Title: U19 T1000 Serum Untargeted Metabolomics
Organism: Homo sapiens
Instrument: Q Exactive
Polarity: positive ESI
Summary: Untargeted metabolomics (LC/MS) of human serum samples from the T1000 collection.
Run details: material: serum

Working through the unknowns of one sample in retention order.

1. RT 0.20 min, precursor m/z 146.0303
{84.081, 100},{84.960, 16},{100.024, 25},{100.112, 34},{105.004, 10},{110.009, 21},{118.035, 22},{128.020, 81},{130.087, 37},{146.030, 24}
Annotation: Likely magnesium adduct ion: MgC3H8NO4+. (p = 0.67)

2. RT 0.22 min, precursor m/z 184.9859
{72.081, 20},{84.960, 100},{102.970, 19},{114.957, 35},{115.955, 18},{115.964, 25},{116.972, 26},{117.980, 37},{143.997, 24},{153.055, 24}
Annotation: Reads as inorganic or metal-containing ion. (p = 0.65)

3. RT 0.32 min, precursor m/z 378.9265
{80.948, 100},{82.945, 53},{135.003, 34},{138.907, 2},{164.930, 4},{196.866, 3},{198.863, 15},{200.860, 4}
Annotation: Reads as inorganic or metal-containing ion. (p = 0.80)
